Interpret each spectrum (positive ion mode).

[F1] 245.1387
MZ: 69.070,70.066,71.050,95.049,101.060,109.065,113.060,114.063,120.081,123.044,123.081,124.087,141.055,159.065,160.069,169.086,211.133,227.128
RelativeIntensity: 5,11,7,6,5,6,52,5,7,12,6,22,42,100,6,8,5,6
Small ions: 169.086 C9H13O3+, 159.065 C7H11O4+, 141.055 C7H9O3+, 124.087 C6H10N3+, 123.081 C8H11O+, 120.081 C8H10N+, 113.060 C6H9O2+, 109.065 C7H9O+, 101.060 C5H9O2+, 95.049 C6H7O+, 71.050 C4H7O+, 70.066 C4H8N+, 69.070 C5H9+. No formula scored well. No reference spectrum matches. RT = 158 s

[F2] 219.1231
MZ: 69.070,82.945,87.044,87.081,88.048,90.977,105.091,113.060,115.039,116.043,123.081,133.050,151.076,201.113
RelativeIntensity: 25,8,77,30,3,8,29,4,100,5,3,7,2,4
Tentatively neopentyl glycol glutarate, CC(C)(CO)COC(=O)CCCC(=O)O (C10H18O5, [M+H]+). (p = 0.63). RT = 167 s.
Structure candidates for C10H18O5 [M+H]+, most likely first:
neopentyl glycol glutarate, CC(C)(CO)COC(=O)CCCC(=O)O (63%)
5-(5-hydroxypentoxy)-5-oxopentanoic acid, O=C(O)CCCC(=O)OCCCCCO (4%)
other (33%)
Assigned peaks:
m/z 69.070 C5H9+ loss of C5H10O5
m/z 87.044 C4H7O2+ loss of C6H12O3
m/z 87.081 C5H11O+ loss of C5H8O4
m/z 105.091 C5H13O2+ loss of C5H6O3
m/z 115.039 C5H7O3+ loss of C5H12O2
m/z 133.050 C5H9O4+ loss of C5H10O
m/z 201.113 C10H17O4+ loss of H2O

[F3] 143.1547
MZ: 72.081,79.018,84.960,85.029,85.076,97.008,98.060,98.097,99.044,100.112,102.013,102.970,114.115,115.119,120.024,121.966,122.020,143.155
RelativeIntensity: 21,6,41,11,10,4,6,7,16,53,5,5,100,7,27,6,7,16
C8H19N2+; most likely C8H18N2 as [M+H]+. No structure assigned. (p = 0.85). RT = 169 s.
Assigned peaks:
m/z 72.081 C4H10N+ loss of C4H9N
m/z 85.076 C4H9N2+ loss of C4H10
m/z 98.097 C6H12N+ loss of C2H7N
m/z 100.112 C6H14N+ loss of C2H5N
m/z 143.155 precursor

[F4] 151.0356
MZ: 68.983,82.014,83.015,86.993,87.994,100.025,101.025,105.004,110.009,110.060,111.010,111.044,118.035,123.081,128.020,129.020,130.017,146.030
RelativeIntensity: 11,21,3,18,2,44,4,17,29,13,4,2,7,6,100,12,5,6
Likely magnesium adduct ion: MgC5H7N2O2+. (p = 0.79). RT = 164 s

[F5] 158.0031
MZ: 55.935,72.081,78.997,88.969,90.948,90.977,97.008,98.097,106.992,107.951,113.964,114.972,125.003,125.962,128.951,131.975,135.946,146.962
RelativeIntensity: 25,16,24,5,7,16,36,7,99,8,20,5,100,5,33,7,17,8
No formula scored well. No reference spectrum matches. RT = 170 s

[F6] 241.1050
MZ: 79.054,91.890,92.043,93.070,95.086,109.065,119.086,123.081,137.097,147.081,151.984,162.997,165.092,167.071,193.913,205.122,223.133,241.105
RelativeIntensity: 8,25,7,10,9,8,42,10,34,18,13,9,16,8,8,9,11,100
Tentatively 4-hydroxydecanedioic acid, O=C(O)CCCCCC(O)CCC(=O)O or a related isomer (C10H18O5, [M+Na]+). Another ion of the same compound would help confirm this. (p = 0.64). RT = 165 s.
Assigned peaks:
m/z 79.054 C6H7+ loss of C4H11NaO5
m/z 93.070 C7H9+ loss of C3H9NaO5
m/z 95.086 C7H11+ loss of C3H7NaO5
m/z 109.065 C7H9O+ loss of C3H9NaO4
m/z 119.086 C9H11+ loss of CH7NaO5
m/z 123.081 C8H11O+ loss of C2H7NaO4
m/z 137.097 C9H13O+ loss of CH5NaO4
m/z 147.081 C10H11O+ loss of H7NaO4
m/z 165.092 C10H13O2+ loss of H5NaO3
m/z 167.071 C9H11O3+ loss of CH7NaO2
m/z 241.105 precursor

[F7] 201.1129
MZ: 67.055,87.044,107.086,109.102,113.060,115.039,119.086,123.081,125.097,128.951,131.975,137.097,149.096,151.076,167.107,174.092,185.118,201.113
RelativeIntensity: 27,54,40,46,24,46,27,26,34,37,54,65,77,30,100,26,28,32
Ion formula probably C10H17O4+. (p = 0.69). RT = 168 s.
Assigned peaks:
m/z 67.055 C5H7+ loss of C5H10O4
m/z 87.044 C4H7O2+ loss of C6H10O2
m/z 107.086 C8H11+ loss of C2H6O4
m/z 109.102 C8H13+ loss of C2H4O4
m/z 113.060 C6H9O2+ loss of C4H8O2
m/z 115.039 C5H7O3+ loss of C5H10O
m/z 119.086 C9H11+ loss of CH6O4
m/z 123.081 C8H11O+ loss of C2H6O3
m/z 125.097 C8H13O+ loss of C2H4O3
m/z 137.097 C9H13O+ loss of CH2O2 + H2O
m/z 151.076 C9H11O2+ loss of CH6O2
m/z 201.113 precursor

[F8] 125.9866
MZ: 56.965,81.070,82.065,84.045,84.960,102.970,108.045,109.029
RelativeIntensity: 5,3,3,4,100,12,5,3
Likely calcium adduct ion: CaC3H4NO2+. (p = 0.65). RT = 158 s

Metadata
Organism or sample type: Homo sapiens
Acquired on: Q Exactive
Study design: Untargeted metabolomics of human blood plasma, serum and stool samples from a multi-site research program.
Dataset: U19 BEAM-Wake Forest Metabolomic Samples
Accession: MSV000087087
